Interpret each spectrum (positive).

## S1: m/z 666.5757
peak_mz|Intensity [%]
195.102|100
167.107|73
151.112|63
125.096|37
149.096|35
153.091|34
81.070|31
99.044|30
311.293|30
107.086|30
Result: Fragments with one fitting formula: 151.112 C10H15O+, 149.096 C10H13O+, 107.086 C8H11+, 99.044 C5H7O2+, 81.070 C6H9+. Eluted at 6.4 min.

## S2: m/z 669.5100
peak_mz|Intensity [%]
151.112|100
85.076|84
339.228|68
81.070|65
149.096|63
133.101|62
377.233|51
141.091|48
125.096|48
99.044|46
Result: Fragments with one fitting formula: 151.112 C10H15O+, 149.096 C10H13O+, 99.044 C5H7O2+, 85.076 C4H9N2+, 81.070 C6H9+. Eluted at 6.4 min.

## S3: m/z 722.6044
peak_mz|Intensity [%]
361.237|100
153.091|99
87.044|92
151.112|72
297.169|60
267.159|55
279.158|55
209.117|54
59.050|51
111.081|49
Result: Fragments with one fitting formula: 151.112 C10H15O+, 111.081 C7H11O+, 87.044 C4H7O2+, 59.050 C3H7O+. Formula candidates: C40H85NO7P+ 0.20; C42H80N3O6+ 0.08. Eluted at 6.4 min.

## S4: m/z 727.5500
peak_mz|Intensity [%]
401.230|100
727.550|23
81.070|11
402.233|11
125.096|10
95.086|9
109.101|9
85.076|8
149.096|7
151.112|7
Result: Fragments with one fitting formula: 151.112 C10H15O+, 149.096 C10H13O+, 109.101 C8H13+, 95.086 C7H11+, 85.076 C4H9N2+, 81.070 C6H9+. Eluted at 6.5 min.

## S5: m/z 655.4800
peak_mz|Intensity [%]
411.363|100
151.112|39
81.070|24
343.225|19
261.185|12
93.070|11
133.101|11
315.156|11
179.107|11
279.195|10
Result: Fragments with one fitting formula: 151.112 C10H15O+, 93.070 C7H9+, 81.070 C6H9+. Formula candidates: C36H68N2O6P+ 0.10. Eluted at 6.5 min.

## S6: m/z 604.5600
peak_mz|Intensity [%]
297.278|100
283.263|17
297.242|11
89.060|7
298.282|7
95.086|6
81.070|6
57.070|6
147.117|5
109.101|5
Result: Fragments with one fitting formula: 147.117 C11H15+, 109.101 C8H13+, 95.086 C7H11+, 89.060 C4H9O2+, 81.070 C6H9+, 57.070 C4H9+. Eluted at 6.6 min.

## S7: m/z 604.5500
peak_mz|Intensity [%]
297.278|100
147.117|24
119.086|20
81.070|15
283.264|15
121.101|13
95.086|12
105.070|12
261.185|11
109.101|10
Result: Formula candidates: C35H74NO6+ 0.65. The first would be C35H70O6 as [M+NH4]+. If C35H74NO6+: fragments: 297.278 C19H37O2+, 283.264 C18H35O2+, 261.185 C17H25O2+, 147.117 C11H15+, 119.086 C9H11+, 109.101 C8H13+, 105.070 C8H9+, 95.086 C7H11+, 81.070 C6H9+. Eluted at 6.6 min.

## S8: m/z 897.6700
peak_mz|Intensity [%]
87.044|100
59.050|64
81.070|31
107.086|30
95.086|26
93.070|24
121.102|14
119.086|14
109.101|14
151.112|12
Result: Fragments with one fitting formula: 151.112 C10H15O+, 119.086 C9H11+, 109.101 C8H13+, 107.086 C8H11+, 95.086 C7H11+, 93.070 C7H9+, 87.044 C4H7O2+, 81.070 C6H9+, 59.050 C3H7O+. Eluted at 6.7 min.

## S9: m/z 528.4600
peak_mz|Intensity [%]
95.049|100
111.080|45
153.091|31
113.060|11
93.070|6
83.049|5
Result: Formula candidates: C31H62NO5+ 0.53. If C31H62NO5+: assigned ions: 153.091 C9H13O2+, 113.060 C6H9O2+, 111.080 C7H11O+, 95.049 C6H7O+, 93.070 C7H9+, 83.049 C5H7O+. Eluted at 6.7 min.

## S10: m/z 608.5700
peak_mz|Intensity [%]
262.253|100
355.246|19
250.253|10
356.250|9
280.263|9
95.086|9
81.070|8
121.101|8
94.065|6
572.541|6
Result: Fragments with one fitting formula: 95.086 C7H11+, 94.065 C6H8N+, 81.070 C6H9+. Eluted at 6.7 min.

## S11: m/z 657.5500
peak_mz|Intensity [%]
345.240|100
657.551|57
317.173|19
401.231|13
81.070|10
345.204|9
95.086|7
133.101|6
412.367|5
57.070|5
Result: Fragments with one fitting formula: 95.086 C7H11+, 81.070 C6H9+, 57.070 C4H9+. Eluted at 6.8 min.

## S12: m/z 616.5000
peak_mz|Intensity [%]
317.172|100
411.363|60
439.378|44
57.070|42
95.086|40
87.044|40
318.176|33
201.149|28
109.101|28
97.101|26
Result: Fragments with one fitting formula: 109.101 C8H13+, 97.101 C7H13+, 95.086 C7H11+, 87.044 C4H7O2+, 57.070 C4H9+. Eluted at 6.8 min.

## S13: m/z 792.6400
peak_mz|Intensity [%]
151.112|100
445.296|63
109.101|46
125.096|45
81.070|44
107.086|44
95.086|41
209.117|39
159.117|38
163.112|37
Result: Fragments with one fitting formula: 159.117 C12H15+, 151.112 C10H15O+, 109.101 C8H13+, 107.086 C8H11+, 95.086 C7H11+, 81.070 C6H9+. Eluted at 6.8 min.

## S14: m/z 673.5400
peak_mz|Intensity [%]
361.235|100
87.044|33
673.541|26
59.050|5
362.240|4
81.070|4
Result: Fragments with one fitting formula: 87.044 C4H7O2+, 59.050 C3H7O+. Eluted at 6.8 min.

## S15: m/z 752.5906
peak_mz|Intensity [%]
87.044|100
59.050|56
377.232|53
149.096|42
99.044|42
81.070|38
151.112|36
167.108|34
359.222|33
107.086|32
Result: Fragments with one fitting formula: 167.108 C10H15O2+, 151.112 C10H15O+, 149.096 C10H13O+, 107.086 C8H11+, 99.044 C5H7O2+, 87.044 C4H7O2+, 81.070 C6H9+, 59.050 C3H7O+. Eluted at 6.8 min.

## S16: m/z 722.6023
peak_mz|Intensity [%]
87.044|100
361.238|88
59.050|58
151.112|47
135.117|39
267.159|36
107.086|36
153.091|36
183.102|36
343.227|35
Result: Fragments with one fitting formula: 151.112 C10H15O+, 135.117 C10H15+, 107.086 C8H11+, 87.044 C4H7O2+, 59.050 C3H7O+. Eluted at 6.9 min.

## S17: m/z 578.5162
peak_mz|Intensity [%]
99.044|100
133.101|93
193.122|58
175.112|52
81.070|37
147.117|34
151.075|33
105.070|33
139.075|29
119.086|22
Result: Formula candidates: C36H68NO4+ 0.52. The first would be C36H64O4 as [M+NH4]+. If C36H68NO4+: main product ions: 193.122 C12H17O2+, 175.112 C12H15O+, 151.075 C9H11O2+, 147.117 C11H15+, 139.075 C8H11O2+, 119.086 C9H11+, 105.070 C8H9+, 99.044 C5H7O2+, 81.070 C6H9+. Eluted at 6.9 min.

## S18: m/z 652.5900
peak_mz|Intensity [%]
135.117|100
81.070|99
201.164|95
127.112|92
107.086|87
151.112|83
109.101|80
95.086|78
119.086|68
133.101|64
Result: Fragments with one fitting formula: 151.112 C10H15O+, 135.117 C10H15+, 127.112 C8H15O+, 119.086 C9H11+, 109.101 C8H13+, 107.086 C8H11+, 95.086 C7H11+, 81.070 C6H9+. Formula candidates: C40H78NO5+ 0.24. Eluted at 6.9 min.

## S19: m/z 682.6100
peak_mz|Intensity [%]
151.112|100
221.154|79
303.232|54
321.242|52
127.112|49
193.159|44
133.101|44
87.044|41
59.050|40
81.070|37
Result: Fragments with one fitting formula: 151.112 C10H15O+, 127.112 C8H15O+, 87.044 C4H7O2+, 81.070 C6H9+, 59.050 C3H7O+. Formula candidates: C40H80N3O5+ 0.10. Eluted at 7.0 min.

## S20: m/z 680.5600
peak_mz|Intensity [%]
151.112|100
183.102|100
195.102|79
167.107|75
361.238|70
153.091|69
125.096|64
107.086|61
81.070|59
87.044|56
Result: Formula candidates: C44H74NO4+ 0.60; C37H79NO7P+ 0.39. If C44H74NO4+: fragment formulas: 361.238 C22H33O4+, 195.102 C11H15O3+, 183.102 C10H15O3+, 167.107 C10H15O2+, 153.091 C9H13O2+, 151.112 C10H15O+, 107.086 C8H11+, 87.044 C4H7O2+, 81.070 C6H9+. Eluted at 7.0 min.

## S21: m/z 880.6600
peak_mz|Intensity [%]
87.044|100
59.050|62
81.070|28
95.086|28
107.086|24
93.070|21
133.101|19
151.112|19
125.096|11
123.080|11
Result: Fragments with one fitting formula: 107.086 C8H11+, 95.086 C7H11+, 93.070 C7H9+, 87.044 C4H7O2+, 81.070 C6H9+, 59.050 C3H7O+. Eluted at 7.0 min.

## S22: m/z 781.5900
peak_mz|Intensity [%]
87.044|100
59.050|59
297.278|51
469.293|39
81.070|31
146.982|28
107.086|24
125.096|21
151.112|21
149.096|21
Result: Fragments with one fitting formula: 151.112 C10H15O+, 149.096 C10H13O+, 107.086 C8H11+, 87.044 C4H7O2+, 81.070 C6H9+, 59.050 C3H7O+. Eluted at 7.1 min.

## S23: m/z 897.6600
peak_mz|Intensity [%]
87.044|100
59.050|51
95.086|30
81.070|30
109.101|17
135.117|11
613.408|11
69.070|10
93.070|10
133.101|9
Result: Fragments with one fitting formula: 135.117 C10H15+, 109.101 C8H13+, 95.086 C7H11+, 93.070 C7H9+, 87.044 C4H7O2+, 81.070 C6H9+, 69.070 C5H9+, 59.050 C3H7O+. Eluted at 7.1 min.

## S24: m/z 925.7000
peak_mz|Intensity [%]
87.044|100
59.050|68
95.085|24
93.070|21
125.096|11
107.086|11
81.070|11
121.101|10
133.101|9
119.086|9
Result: Fragments with one fitting formula: 119.086 C9H11+, 107.086 C8H11+, 95.085 C7H11+, 93.070 C7H9+, 87.044 C4H7O2+, 81.070 C6H9+, 59.050 C3H7O+. Eluted at 7.1 min.

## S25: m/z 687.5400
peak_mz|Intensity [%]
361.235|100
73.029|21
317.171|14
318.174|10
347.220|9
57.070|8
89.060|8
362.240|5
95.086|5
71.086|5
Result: Fragments with one fitting formula: 89.060 C4H9O2+, 73.029 C3H5O2+, 57.070 C4H9+. Eluted at 7.1 min.

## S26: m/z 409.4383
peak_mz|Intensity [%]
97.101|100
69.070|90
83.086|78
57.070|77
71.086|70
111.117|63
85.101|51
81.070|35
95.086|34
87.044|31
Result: Likely formula C28H56O ([M+H]+, ion C28H57O+). (p = 0.85). Eluted at 7.1 min.
Annotated peaks: 57.070 C4H9+; 69.070 C5H9+; 71.086 C5H11+; 81.070 C6H9+; 83.086 C6H11+; 85.101 C6H13+; 95.086 C7H11+; 97.101 C7H13+; 111.117 C8H15+

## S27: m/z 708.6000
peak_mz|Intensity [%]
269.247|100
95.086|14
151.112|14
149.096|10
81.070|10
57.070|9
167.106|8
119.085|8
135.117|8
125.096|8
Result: Fragments with one fitting formula: 151.112 C10H15O+, 149.096 C10H13O+, 135.117 C10H15+, 119.085 C9H11+, 95.086 C7H11+, 81.070 C6H9+, 57.070 C4H9+. Formula candidates: C39H82NO9+ 0.17. Eluted at 7.2 min.

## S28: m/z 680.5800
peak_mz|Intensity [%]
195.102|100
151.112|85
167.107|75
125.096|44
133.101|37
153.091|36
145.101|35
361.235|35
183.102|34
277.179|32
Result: Fragments with one fitting formula: 151.112 C10H15O+, 145.101 C11H13+. Formula candidates: C41H78NO6+ 0.29. Eluted at 7.2 min.

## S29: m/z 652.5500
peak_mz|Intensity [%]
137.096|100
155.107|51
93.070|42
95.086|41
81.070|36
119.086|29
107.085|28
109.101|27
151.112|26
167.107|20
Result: Ion formula probably C37H75NNaO6+. This ion alone may not settle the call. (p = 0.54). Eluted at 7.2 min.
Annotated peaks: 81.070 C6H9+; 93.070 C7H9+; 95.086 C7H11+; 107.085 C8H11+; 109.101 C8H13+; 119.086 C9H11+; 137.096 C9H13O+; 151.112 C10H15O+; 155.107 C9H15O2+; 167.107 C10H15O2+

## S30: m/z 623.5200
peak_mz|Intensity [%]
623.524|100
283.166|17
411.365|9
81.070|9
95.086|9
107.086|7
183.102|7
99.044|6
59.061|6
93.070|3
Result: Fragments with one fitting formula: 107.086 C8H11+, 99.044 C5H7O2+, 95.086 C7H11+, 93.070 C7H9+, 81.070 C6H9+, 59.061 C2H7N2+. Eluted at 7.3 min.

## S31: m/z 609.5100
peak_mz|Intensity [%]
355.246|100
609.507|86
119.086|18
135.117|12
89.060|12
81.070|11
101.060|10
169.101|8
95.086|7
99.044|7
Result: Fragments with one fitting formula: 169.101 C13H13+, 135.117 C10H15+, 119.086 C9H11+, 101.060 C5H9O2+, 99.044 C5H7O2+, 95.086 C7H11+, 89.060 C4H9O2+, 81.070 C6H9+. Eluted at 7.3 min.

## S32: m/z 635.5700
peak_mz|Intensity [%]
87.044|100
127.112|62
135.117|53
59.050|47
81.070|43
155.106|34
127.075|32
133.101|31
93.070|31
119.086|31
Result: Fragments with one fitting formula: 135.117 C10H15+, 127.112 C8H15O+, 127.075 C7H11O2+, 119.086 C9H11+, 93.070 C7H9+, 87.044 C4H7O2+, 81.070 C6H9+, 59.050 C3H7O+. Formula candidates: C39H75N2O4+ 0.18. Eluted at 7.3 min.

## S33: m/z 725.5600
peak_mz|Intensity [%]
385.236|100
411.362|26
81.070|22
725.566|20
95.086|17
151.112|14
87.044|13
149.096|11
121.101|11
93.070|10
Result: Fragments with one fitting formula: 151.112 C10H15O+, 149.096 C10H13O+, 95.086 C7H11+, 93.070 C7H9+, 87.044 C4H7O2+, 81.070 C6H9+. Eluted at 7.3 min.

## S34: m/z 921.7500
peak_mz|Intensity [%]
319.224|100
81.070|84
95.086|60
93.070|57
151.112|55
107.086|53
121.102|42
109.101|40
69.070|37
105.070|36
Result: Ion formula probably C57H102NaO7+. Eluted at 7.3 min.
Annotated peaks: 69.070 C5H9+; 81.070 C6H9+; 93.070 C7H9+; 95.086 C7H11+; 105.070 C8H9+; 107.086 C8H11+; 109.101 C8H13+; 151.112 C10H15O+; 319.224 C18H32NaO3+

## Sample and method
Organism or sample type: Homo sapiens
Instrument: Q Exactive
Study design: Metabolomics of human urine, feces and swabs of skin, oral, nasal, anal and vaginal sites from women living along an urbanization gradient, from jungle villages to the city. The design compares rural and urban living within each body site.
Sample metadata: method: C18 positive ESI, Q Exactive; material: nasal cavity; extract: ethanol-water (9:1); clinical group: healthy
Title: Amerindians UrbanizationGradient
Keywords: feces, urine, skin, urban
MassIVE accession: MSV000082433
